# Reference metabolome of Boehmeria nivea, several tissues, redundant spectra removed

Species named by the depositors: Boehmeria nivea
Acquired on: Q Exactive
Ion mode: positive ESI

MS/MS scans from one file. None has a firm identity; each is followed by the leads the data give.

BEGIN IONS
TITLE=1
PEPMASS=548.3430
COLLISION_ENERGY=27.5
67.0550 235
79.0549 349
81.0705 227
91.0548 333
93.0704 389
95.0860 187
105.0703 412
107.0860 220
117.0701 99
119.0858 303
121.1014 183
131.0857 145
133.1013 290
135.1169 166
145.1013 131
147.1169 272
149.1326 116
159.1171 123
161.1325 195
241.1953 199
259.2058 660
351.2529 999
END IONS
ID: The ion is C27H50NO10+. Confidence 0.99.
Peak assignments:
67.0550: C5H7+
79.0549: C6H7+
81.0705: C6H9+
91.0548: C7H7+
93.0704: C7H9+
95.0860: C7H11+
105.0703: C8H9+
107.0860: C8H11+
117.0701: C9H9+
119.0858: C9H11+
121.1014: C9H13+
131.0857: C10H11+
133.1013: C10H13+
135.1169: C10H15+
145.1013: C11H13+
147.1169: C11H15+
149.1326: C11H17+
159.1171: C12H15+
161.1325: C12H17+
241.1953: C18H25+
259.2058: C18H27O+

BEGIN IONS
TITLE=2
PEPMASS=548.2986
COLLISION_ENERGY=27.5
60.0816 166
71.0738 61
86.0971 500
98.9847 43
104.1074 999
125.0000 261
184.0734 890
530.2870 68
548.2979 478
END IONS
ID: Candidate ion formulas, none certain: C26H47NO9P+ (75% of fragment height); C31H43NNaO6+ (75% of fragment height). Top candidate: [M+H]+ of C26H46NO9P. Under C26H47NO9P+: fragment formulas: 184.0734 C5H15NO4P+, 125.0000 C2H6O4P+, 104.1074 C5H14NO+, 98.9847 H4O4P+, 86.0971 C5H12N+, 60.0816 C3H10N+.

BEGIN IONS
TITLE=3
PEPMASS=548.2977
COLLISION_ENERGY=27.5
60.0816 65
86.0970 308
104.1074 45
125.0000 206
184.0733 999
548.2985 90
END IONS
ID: Candidate ion formulas, none certain: C26H47NO9P+ (88% of fragment height). Top candidate: [M+H]+ of C26H46NO9P. Under C26H47NO9P+: fragments: 184.0733 C5H15NO4P+, 125.0000 C2H6O4P+, 104.1074 C5H14NO+, 86.0970 C5H12N+, 60.0816 C3H10N+.

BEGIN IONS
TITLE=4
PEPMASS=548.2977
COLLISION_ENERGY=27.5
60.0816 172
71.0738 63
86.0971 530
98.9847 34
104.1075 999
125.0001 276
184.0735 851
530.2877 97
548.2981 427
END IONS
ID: Candidate ion formulas, none certain: C26H47NO9P+ (78% of fragment height); C31H43NNaO6+ (78% of fragment height). Top candidate: [M+H]+ of C26H46NO9P. Under C26H47NO9P+: main product ions: 530.2877 C26H45NO8P+, 184.0735 C5H15NO4P+, 125.0001 C2H6O4P+, 104.1075 C5H14NO+, 86.0971 C5H12N+, 60.0816 C3H10N+.

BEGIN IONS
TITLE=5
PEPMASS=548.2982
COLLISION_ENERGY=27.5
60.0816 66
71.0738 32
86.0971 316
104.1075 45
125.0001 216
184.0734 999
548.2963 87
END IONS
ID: Candidate ion formulas, none certain: C26H47NO9P+ (81% of fragment height); C31H43NNaO6+ (85% of fragment height). Top candidate: [M+H]+ of C26H46NO9P. Under C26H47NO9P+: fragment formulas: 184.0734 C5H15NO4P+, 125.0001 C2H6O4P+, 104.1075 C5H14NO+, 86.0971 C5H12N+, 60.0816 C3H10N+.

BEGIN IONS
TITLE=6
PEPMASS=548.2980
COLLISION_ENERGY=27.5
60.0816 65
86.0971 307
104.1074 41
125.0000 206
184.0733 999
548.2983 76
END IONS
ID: Candidate ion formulas, none certain: C26H47NO9P+ (81% of fragment height); C31H43NNaO6+ (81% of fragment height). Top candidate: [M+H]+ of C26H46NO9P. Under C26H47NO9P+: peaks explained: 184.0733 C5H15NO4P+, 125.0000 C2H6O4P+, 104.1074 C5H14NO+, 86.0971 C5H12N+, 60.0816 C3H10N+.

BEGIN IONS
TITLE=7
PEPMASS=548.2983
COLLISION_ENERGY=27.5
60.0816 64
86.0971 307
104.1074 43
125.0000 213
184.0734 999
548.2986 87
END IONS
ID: Candidate ion formulas, none certain: C26H47NO9P+ (82% of fragment height); C31H43NNaO6+ (82% of fragment height). Top candidate: [M+H]+ of C26H46NO9P. Under C26H47NO9P+: fragments: 184.0734 C5H15NO4P+, 125.0000 C2H6O4P+, 104.1074 C5H14NO+, 86.0971 C5H12N+, 60.0816 C3H10N+.

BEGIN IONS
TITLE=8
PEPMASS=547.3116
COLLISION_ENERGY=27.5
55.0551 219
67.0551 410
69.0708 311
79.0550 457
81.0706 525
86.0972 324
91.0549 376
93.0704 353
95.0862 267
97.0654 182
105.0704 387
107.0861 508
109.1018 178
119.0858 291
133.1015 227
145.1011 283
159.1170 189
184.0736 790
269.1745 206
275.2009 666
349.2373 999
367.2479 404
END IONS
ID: Small ions: 159.1170 C12H15+, 145.1011 C11H13+, 133.1015 C10H13+, 119.0858 C9H11+, 109.1018 C8H13+, 107.0861 C8H11+, 105.0704 C8H9+, 97.0654 C6H9O+, 95.0862 C7H11+, 93.0704 C7H9+, 91.0549 C7H7+, 86.0972 C5H12N+, 81.0706 C6H9+. Possible markers: 91.0549 (benzyl or tropylium).

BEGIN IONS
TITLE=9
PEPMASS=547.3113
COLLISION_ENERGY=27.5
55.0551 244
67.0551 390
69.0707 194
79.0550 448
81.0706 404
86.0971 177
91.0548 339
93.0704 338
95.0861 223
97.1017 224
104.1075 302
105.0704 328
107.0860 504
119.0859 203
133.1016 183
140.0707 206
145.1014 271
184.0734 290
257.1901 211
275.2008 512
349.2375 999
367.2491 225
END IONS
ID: Neutral losses: C6H12O6 to 367.2491. Small ions: 145.1014 C11H13+, 140.0707 C7H10NO2+, 133.1016 C10H13+, 119.0859 C9H11+, 107.0860 C8H11+, 105.0704 C8H9+, 104.1075 C5H14NO+, 97.1017 C7H13+, 95.0861 C7H11+, 93.0704 C7H9+, 91.0548 C7H7+, 86.0971 C5H12N+, 81.0706 C6H9+, 79.0550 C6H7+. Possible markers: 104.1075 (choline), 91.0548 (benzyl or tropylium).

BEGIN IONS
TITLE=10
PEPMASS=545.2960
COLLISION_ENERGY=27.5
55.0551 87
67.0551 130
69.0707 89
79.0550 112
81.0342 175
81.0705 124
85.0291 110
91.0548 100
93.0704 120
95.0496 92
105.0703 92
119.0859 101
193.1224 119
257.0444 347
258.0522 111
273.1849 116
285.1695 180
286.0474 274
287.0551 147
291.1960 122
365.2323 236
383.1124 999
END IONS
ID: Small ions: 119.0859 C9H11+, 105.0703 C8H9+, 95.0496 C6H7O+, 93.0704 C7H9+, 91.0548 C7H7+, 85.0291 C4H5O2+, 81.0705 C6H9+, 81.0342 C5H5O+.

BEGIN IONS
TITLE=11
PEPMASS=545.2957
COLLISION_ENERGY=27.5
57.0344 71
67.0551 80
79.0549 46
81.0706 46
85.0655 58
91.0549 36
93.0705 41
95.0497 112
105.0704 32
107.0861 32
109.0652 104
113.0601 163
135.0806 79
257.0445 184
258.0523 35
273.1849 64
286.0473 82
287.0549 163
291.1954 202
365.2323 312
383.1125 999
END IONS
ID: Neutral losses: C6H12O6 to 365.2323. Small ions: 135.0806 C9H11O+, 113.0601 C6H9O2+, 109.0652 C7H9O+, 95.0497 C6H7O+, 85.0655 C5H9O+.

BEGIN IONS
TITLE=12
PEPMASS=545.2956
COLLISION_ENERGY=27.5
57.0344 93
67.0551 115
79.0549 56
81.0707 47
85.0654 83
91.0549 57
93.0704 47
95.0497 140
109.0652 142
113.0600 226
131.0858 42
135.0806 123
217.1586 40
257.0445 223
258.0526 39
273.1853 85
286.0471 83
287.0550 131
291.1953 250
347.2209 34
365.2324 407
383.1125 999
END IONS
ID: Neutral losses: C6H12O6 to 365.2324. Small ions: 135.0806 C9H11O+, 113.0600 C6H9O2+, 109.0652 C7H9O+, 95.0497 C6H7O+, 91.0549 C7H7+, 85.0654 C5H9O+, 79.0549 C6H7+.

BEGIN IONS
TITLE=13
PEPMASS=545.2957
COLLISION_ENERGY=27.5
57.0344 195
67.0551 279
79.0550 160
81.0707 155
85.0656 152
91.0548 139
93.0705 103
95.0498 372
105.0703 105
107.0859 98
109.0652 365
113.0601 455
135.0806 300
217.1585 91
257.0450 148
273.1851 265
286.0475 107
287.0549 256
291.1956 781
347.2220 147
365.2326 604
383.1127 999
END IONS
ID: Neutral losses: C6H12O6 to 365.2326. Small ions: 135.0806 C9H11O+, 113.0601 C6H9O2+, 109.0652 C7H9O+, 107.0859 C8H11+, 105.0703 C8H9+, 95.0498 C6H7O+, 93.0705 C7H9+, 91.0548 C7H7+, 85.0656 C5H9O+, 81.0707 C6H9+, 79.0550 C6H7+.

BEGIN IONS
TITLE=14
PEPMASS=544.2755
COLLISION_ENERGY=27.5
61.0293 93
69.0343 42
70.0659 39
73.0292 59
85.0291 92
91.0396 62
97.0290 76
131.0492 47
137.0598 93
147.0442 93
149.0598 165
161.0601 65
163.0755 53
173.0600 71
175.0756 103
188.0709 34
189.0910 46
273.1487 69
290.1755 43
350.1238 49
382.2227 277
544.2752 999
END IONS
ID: C26H42NO11+; most likely C26H41NO11 as [M+H]+. No structure assigned. Confidence 0.76.
Peak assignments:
61.0293: C2H5O2+
69.0343: C4H5O+
70.0659: C4H8N+
73.0292: C3H5O2+
85.0291: C4H5O2+
91.0396: C3H7O3+
97.0290: C5H5O2+
131.0492: C9H7O+
137.0598: C8H9O2+
147.0442: C9H7O2+
149.0598: C9H9O2+
161.0601: C10H9O2+
163.0755: C10H11O2+
173.0600: C11H9O2+
175.0756: C11H11O2+
188.0709: C11H10NO2+
189.0910: C12H13O2+
273.1487: C17H21O3+
290.1755: C17H24NO3+
382.2227: C20H32NO6+
544.2752: C26H42NO11+ (precursor)

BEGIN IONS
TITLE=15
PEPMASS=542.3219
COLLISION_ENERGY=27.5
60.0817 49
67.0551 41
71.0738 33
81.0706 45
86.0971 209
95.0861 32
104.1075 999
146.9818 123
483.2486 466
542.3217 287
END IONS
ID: C26H50NNaO7P+; most likely C26H50NO7P as [M+Na]+. No structure assigned. Likely class: Glycerophospholipids. Confidence 0.97.
Peak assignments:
60.0817: C3H10N+
67.0551: C5H7+
81.0706: C6H9+
86.0971: C5H12N+
104.1075: C5H14NO+
146.9818: C2H5NaO4P+
483.2486: C23H41NaO7P+ loss of C3H9N
542.3217: C26H50NNaO7P+ (precursor)

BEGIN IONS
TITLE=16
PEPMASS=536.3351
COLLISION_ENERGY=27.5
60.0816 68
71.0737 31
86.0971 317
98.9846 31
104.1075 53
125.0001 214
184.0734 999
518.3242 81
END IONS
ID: C26H51NO8P+; most likely C26H50NO8P as [M+H]+. No structure assigned. Likely class: Glycerophospholipids. Confidence 0.97.
Peak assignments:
60.0816: C3H10N+
86.0971: C5H12N+
104.1075: C5H14NO+
125.0001: C2H6O4P+
184.0734: C5H15NO4P+
518.3242: C26H49NO7P+ loss of H2O

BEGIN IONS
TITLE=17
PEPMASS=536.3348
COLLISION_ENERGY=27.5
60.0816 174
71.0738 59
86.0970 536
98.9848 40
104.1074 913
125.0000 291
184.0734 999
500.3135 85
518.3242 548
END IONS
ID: A weak lead: LPC 18:2;O, C26H50NO8P, [M+H]+. Confidence 0.94.
Peak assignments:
60.0816: C3H10N+
86.0970: C5H12N+
98.9848: H4O4P+
104.1074: C5H14NO+
125.0000: C2H6O4P+
184.0734: C5H15NO4P+
500.3135: C26H47NO6P+ loss of 2 H2O
518.3242: C26H49NO7P+ loss of H2O

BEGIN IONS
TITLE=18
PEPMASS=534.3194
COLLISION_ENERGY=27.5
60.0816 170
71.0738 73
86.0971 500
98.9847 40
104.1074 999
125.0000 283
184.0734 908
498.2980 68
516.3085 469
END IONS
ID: Probably PC 18:2, C26H48NO8P, as [M+H]+. Confidence 0.76.
Peak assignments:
60.0816: C3H10N+
86.0971: C5H12N+
98.9847: H4O4P+
104.1074: C5H14NO+
125.0000: C2H6O4P+
184.0734: C5H15NO4P+
498.2980: C26H45NO6P+ loss of 2 H2O
516.3085: C26H47NO7P+ loss of H2O

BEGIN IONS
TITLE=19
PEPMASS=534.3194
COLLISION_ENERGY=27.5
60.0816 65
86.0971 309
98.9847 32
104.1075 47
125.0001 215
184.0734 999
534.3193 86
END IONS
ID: Probably PC 18:2, C26H48NO8P, as [M+H]+. Confidence 0.72.
Peak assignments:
60.0816: C3H10N+
86.0971: C5H12N+
104.1075: C5H14NO+
125.0001: C2H6O4P+
184.0734: C5H15NO4P+
534.3193: C26H49NO8P+ (precursor)

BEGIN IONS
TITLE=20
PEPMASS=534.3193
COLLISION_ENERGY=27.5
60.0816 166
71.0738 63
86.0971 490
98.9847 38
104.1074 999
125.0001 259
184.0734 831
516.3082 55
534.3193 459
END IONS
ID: Probably PC 18:2, C26H48NO8P, as [M+H]+. Confidence 0.71.
Peak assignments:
60.0816: C3H10N+
86.0971: C5H12N+
104.1074: C5H14NO+
125.0001: C2H6O4P+
184.0734: C5H15NO4P+
534.3193: C26H49NO8P+ (precursor)

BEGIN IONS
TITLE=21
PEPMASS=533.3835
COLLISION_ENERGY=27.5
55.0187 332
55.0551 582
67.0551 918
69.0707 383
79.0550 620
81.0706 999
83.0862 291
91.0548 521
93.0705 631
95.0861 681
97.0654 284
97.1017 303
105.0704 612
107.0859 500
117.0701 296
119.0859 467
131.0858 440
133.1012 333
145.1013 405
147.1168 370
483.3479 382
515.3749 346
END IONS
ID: C32H53O6+; most likely C32H52O6 as [M+H]+. No structure assigned. Confidence 0.73.
Peak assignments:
55.0187: C3H3O+
55.0551: C4H7+
67.0551: C5H7+
69.0707: C5H9+
79.0550: C6H7+
81.0706: C6H9+
83.0862: C6H11+
91.0548: C7H7+
93.0705: C7H9+
95.0861: C7H11+
97.0654: C6H9O+
97.1017: C7H13+
105.0704: C8H9+
107.0859: C8H11+
117.0701: C9H9+
119.0859: C9H11+
131.0858: C10H11+
133.1012: C10H13+
145.1013: C11H13+
147.1168: C11H15+
483.3479: C31H47O4+ loss of CH6O2
515.3749: C32H51O5+ loss of H2O

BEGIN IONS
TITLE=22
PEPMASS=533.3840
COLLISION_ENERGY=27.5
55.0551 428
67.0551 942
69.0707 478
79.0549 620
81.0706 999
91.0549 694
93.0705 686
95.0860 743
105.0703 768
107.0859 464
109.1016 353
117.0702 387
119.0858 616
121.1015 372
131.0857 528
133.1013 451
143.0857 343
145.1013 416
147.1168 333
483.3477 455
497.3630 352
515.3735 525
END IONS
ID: C32H53O6+; most likely C32H52O6 as [M+H]+. No structure assigned. Confidence 0.73.
Peak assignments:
55.0551: C4H7+
67.0551: C5H7+
69.0707: C5H9+
79.0549: C6H7+
81.0706: C6H9+
91.0549: C7H7+
93.0705: C7H9+
95.0860: C7H11+
105.0703: C8H9+
107.0859: C8H11+
109.1016: C8H13+
117.0702: C9H9+
119.0858: C9H11+
121.1015: C9H13+
131.0857: C10H11+
133.1013: C10H13+
143.0857: C11H11+
145.1013: C11H13+
147.1168: C11H15+
483.3477: C31H47O4+ loss of CH6O2
497.3630: C32H49O4+ loss of 2 H2O
515.3735: C32H51O5+ loss of H2O
